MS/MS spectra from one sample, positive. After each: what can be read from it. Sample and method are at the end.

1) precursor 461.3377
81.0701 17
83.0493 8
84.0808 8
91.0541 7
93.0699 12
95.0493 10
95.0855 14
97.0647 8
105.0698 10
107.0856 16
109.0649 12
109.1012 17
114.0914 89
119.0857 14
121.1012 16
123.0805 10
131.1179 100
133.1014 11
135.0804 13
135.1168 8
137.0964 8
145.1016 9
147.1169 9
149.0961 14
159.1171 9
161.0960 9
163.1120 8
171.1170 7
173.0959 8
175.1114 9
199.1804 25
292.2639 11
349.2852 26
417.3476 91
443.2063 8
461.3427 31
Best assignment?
C27H45N2O4+; most likely C27H44N2O4 as [M+H]+. No structure assigned. RT = 405 s.
Peak formulas, by exact mass: 81.0701: C6H9+; 83.0493: C5H7O+; 84.0808: C5H10N+; 91.0541: C7H7+; 93.0699: C7H9+; 95.0493: C6H7O+; 95.0855: C7H11+; 97.0647: C6H9O+; 105.0698: C8H9+; 107.0856: C8H11+; 109.0649: C7H9O+; 109.1012: C8H13+; 114.0914: C6H12NO+; 119.0857: C9H11+; 121.1012: C9H13+; 123.0805: C8H11O+; 131.1179: C6H15N2O+; 133.1014: C10H13+; 135.0804: C9H11O+; 135.1168: C10H15+; 137.0964: C9H13O+; 145.1016: C11H13+; 147.1169: C11H15+; 149.0961: C10H13O+; 159.1171: C12H15+; 161.0960: C11H13O+; 163.1120: C11H15O+; 171.1170: C13H15+; 173.0959: C12H13O+; 175.1114: C12H15O+; 199.1804: C11H23N2O+; 292.2639: C19H34NO+; 349.2852: C21H37N2O2+; 417.3476: C26H45N2O2+ (loss of CO2)

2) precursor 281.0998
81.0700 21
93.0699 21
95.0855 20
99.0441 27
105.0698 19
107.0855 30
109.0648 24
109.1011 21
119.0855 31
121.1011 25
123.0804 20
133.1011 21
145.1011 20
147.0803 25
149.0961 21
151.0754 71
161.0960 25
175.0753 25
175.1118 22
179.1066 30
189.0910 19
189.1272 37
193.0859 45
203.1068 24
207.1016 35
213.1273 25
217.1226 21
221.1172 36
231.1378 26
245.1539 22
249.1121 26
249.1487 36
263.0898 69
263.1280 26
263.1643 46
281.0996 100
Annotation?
C12H18NaO6+; most likely C12H18O6 as [M+Na]+. No structure assigned. RT = 415 s.
Peak formulas, by exact mass: 81.0700: C6H9+; 93.0699: C7H9+; 95.0855: C7H11+; 99.0441: C5H7O2+; 105.0698: C8H9+; 107.0855: C8H11+; 109.0648: C7H9O+; 109.1011: C8H13+; 119.0855: C9H11+; 121.1011: C9H13+; 123.0804: C8H11O+; 133.1011: C10H13+; 145.1011: C11H13+; 147.0803: C10H11O+; 149.0961: C10H13O+; 151.0754: C9H11O2+; 161.0960: C11H13O+; 175.0753: C11H11O2+; 179.1066: C11H15O2+; 189.0910: C12H13O2+ (loss of H5NaO4); 193.0859: C11H13O3+ (loss of CH5NaO3); 207.1016: C12H15O3+ (loss of H3NaO3); 263.0898: C12H16NaO5+ (loss of H2O); 281.0996: C12H18NaO6+ (precursor)

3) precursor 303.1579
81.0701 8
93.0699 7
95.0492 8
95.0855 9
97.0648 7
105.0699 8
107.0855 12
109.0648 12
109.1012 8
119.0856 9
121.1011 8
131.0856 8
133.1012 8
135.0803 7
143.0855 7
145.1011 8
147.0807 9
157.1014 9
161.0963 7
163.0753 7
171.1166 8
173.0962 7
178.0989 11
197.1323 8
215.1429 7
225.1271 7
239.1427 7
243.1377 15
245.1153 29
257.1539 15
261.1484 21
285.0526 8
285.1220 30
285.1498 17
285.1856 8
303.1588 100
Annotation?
Composition C18H23O4+; not identified further. RT = 427 s.
Peak formulas, by exact mass: 81.0701: C6H9+; 93.0699: C7H9+; 95.0492: C6H7O+; 95.0855: C7H11+; 97.0648: C6H9O+; 105.0699: C8H9+; 107.0855: C8H11+; 109.0648: C7H9O+; 109.1012: C8H13+; 119.0856: C9H11+; 121.1011: C9H13+; 131.0856: C10H11+; 133.1012: C10H13+; 135.0803: C9H11O+; 143.0855: C11H11+; 145.1011: C11H13+; 147.0807: C10H11O+; 157.1014: C12H13+; 161.0963: C11H13O+; 163.0753: C10H11O2+; 171.1166: C13H15+; 173.0962: C12H13O+; 178.0989: C11H14O2+•; 197.1323: C15H17+; 215.1429: C15H19O+ (loss of C3H4O3); 225.1271: C16H17O+ (loss of C2H6O3); 239.1427: C17H19O+ (loss of CH2O2 + H2O); 243.1377: C16H19O2+ (loss of C2H4O2); 257.1539: C17H21O2+ (loss of CH2O2); 261.1484: C16H21O3+ (loss of C2H2O); 303.1588: C18H23O4+ (precursor)

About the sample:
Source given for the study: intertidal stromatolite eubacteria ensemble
MS platform: Q Exactive
This injection: site: S9; setting: marine water; method: C18 reverse phase, positive ESI, Q Exactive; material: pool water (dissolved organic matter)
Dataset: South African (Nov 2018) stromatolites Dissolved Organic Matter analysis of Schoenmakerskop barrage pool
